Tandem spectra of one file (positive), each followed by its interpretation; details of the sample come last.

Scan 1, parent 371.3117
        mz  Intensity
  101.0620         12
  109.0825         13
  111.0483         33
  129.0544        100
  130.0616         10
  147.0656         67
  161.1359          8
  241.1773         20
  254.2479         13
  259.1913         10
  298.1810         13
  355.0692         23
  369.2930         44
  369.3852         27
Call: Ion formula probably C22H43O4+. This scan alone may not settle the call. Confidence 0.85. Elutes at 505 s.
Peaks: 259.1913 C14H27O4+ (C8H16 lost) | 241.1773 C14H25O3+ (C8H18O lost) | 147.0656 C6H11O4+ | 129.0544 C6H9O3+

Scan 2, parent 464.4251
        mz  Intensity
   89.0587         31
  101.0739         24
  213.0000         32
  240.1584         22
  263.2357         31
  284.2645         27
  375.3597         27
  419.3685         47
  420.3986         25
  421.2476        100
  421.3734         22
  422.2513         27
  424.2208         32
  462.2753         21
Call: Neutral losses: C2H7N to 419.3685. Low-mass fragments fit 89.0587 C4H9O2+. Often a marker: 89.0587 (polyethylene glycol unit); isomers are possible. Elutes at 484 s.

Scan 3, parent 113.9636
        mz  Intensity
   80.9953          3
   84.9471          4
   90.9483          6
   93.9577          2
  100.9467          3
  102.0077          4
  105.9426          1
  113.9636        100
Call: Likely inorganic or metal-containing ion. This scan alone may not settle the call. Confidence 0.73. Elutes at 599 s.

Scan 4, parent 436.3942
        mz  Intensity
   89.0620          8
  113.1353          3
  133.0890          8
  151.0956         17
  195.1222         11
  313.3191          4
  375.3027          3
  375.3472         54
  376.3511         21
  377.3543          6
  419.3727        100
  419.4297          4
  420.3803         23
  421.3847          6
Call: Ion formula probably C24H54NO5+. This scan alone may not settle the call. Confidence 0.69. Elutes at 484 s.
Peaks: 419.3727 C24H51O5+ (NH3 lost) | 375.3472 C22H47O4+ (C2H7NO lost) | 195.1222 C8H19O5+ | 151.0956 C6H15O4+
Chance of each structure for C24H50O5 [M+NH4]+: 2-[2-[2-(2-hexadecoxyethoxy)ethoxy]ethoxy]ethanol, CCCCCCCCCCCCCCCCOCCOCCOCCOCCO, p=0.34 | something else, p=0.66

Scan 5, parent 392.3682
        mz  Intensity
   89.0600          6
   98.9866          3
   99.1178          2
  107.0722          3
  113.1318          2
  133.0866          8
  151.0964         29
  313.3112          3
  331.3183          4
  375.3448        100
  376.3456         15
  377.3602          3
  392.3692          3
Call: Ion C22H50NO4+, likely [M+NH4]+ of C22H46O4; structure open. Confidence 0.89. Elutes at 484 s.
Peaks: 392.3692 precursor | 375.3448 C22H47O4+ (NH3 lost) | 151.0964 C6H15O4+
Chance of each structure for C22H46O4 [M+NH4]+: 2-[2-(2-hexadecoxyethoxy)ethoxy]ethanol, CCCCCCCCCCCCCCCCOCCOCCOCCO, p=0.46 | something else, p=0.54

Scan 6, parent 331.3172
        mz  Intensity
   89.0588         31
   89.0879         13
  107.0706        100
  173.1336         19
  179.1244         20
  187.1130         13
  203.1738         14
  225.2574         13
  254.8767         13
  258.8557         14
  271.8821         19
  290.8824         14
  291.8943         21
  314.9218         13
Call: Low-mass fragments fit 89.0588 C4H9O2+. Often a marker: 89.0588 (polyethylene glycol unit); isomers are possible. Candidate ion formulas, none certain: C20H43O3+ (score 0.11, explains 34%). Elutes at 486 s.

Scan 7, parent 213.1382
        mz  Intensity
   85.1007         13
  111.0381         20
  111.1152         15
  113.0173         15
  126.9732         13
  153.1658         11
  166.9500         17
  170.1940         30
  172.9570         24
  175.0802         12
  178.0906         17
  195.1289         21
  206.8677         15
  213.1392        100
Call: Neutral losses: H2O to 195.1289. Low-mass fragments fit 111.1152 C8H15+, 85.1007 C6H13+. Elutes at 598 s.

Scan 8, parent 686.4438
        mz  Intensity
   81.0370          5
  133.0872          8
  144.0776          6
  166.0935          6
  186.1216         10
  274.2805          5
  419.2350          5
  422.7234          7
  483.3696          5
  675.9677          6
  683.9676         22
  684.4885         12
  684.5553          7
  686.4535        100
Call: Neutral losses: C8H13NO5 to 483.3696. Elutes at 491 s.

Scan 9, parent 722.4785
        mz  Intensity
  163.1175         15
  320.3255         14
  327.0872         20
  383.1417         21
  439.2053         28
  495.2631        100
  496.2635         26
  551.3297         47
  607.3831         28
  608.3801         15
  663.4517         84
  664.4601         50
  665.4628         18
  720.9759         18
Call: Unassigned. Elutes at 569 s.

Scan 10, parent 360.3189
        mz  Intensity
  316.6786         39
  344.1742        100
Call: Ion formula probably C22H43NNaO+. This ion alone may not settle the call. Elutes at 503 s.

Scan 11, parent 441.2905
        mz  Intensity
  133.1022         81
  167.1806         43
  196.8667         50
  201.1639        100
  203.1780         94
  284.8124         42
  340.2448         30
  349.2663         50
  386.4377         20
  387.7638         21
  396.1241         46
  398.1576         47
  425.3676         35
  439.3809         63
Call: Low-mass fragments fit 167.1806 C12H23+. Candidate ion formulas, none certain: C30H37N2O+ (score 0.10, explains 43%). Elutes at 527 s.

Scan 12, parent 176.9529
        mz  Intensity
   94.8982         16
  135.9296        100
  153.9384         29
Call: Likely inorganic or metal-containing ion. Confidence 0.80. Elutes at 576 s.

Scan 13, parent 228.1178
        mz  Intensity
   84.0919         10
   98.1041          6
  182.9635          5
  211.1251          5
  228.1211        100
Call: The ion is C9H19NNaO4+. This ion alone may not settle the call. Elutes at 555 s.

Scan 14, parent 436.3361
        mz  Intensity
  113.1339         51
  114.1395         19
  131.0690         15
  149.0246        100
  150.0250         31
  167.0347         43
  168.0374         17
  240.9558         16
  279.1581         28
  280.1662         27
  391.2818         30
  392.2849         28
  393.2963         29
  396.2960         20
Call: Neutral losses: C2H7N to 391.2818. Low-mass fragments fit 113.1339 C8H17+. Elutes at 506 s.

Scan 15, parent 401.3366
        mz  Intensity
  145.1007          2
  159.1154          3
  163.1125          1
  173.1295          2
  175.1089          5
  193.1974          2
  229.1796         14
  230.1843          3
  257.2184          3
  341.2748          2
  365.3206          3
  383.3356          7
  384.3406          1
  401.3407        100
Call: Ion formula probably C27H45O2+. This scan alone may not settle the call. Elutes at 489 s.

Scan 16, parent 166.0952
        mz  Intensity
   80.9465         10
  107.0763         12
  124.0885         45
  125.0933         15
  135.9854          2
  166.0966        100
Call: Ion formula probably C8H12N3O+. This scan alone may not settle the call. Elutes at 594 s.

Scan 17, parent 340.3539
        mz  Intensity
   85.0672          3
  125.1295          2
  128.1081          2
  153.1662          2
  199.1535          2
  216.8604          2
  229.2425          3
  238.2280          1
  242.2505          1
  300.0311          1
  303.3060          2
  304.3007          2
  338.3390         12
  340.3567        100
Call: Candidate ion formulas, none certain: C22H46NO+ (score 0.15, explains 36%). Elutes at 533 s.

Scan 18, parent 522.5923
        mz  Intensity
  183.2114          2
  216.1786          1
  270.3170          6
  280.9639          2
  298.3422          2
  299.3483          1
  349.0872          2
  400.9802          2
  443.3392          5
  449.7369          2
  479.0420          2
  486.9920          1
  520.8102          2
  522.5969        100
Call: Ion formula probably C36H76N+. This spectrum alone may not be enough to confirm it. Elutes at 588 s.

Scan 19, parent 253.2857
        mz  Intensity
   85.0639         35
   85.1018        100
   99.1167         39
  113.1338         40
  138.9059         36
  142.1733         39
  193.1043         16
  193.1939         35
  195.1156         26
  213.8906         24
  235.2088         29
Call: Ion formula probably C18H37+. This scan alone may not settle the call. Confidence 0.73. Elutes at 516 s.
Peaks: 113.1338 C8H17+ (C10H20 lost) | 99.1167 C7H15+ (C11H22 lost) | 85.1018 C6H13+ (C12H24 lost)

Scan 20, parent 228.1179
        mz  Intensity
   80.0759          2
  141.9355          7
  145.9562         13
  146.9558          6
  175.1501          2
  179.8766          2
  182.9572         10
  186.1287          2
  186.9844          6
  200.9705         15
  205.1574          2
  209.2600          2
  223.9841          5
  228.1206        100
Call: Ion formula probably C9H19NNaO4+. This ion alone may not settle the call. Elutes at 589 s.

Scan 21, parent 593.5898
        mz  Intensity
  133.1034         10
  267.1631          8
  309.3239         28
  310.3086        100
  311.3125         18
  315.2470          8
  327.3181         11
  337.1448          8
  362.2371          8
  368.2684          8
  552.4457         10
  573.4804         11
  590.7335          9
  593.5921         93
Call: [M+H]+ of C38H76N2O2; a weak lead is CCCCCCCCCCCCCCCCCC(=O)NCCNC(=O)CCCCCCCCCCCCCCCCC or something close to it. This scan alone may not settle the call. Confidence 0.52. Elutes at 566 s.
Peaks: 593.5921 precursor | 310.3086 C20H40NO+ | 309.3239 C20H41N2+
Chance of each structure for C38H76N2O2 [M+H]+: CCCCCCCCCCCCCCCCCC(=O)NCCNC(=O)CCCCCCCCCCCCCCCCC, p=0.52 | something else, p=0.48

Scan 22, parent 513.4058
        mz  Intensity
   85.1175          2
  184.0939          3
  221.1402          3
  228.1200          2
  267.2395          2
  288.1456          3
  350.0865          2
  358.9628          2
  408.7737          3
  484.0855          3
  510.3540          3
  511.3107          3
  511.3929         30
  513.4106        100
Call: Ion formula probably C28H58NaO6+. This ion alone may not settle the call. Elutes at 517 s.

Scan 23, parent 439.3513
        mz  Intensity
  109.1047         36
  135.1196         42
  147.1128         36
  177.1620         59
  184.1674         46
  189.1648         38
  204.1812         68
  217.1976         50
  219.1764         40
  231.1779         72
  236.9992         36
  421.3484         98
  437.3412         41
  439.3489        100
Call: No annotation. Elutes at 499 s.

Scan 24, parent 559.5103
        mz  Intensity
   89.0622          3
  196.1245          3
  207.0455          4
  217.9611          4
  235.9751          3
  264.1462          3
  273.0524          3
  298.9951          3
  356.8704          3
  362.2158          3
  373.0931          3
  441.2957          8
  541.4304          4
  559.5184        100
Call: The ion is C34H68N2NaO2+. This ion alone may not settle the call. Elutes at 530 s.

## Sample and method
Source: Homo sapiens
Instrument: maXis
Preparation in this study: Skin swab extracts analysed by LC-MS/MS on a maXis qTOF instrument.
Material: skin swab extract
Dataset: skin swabs
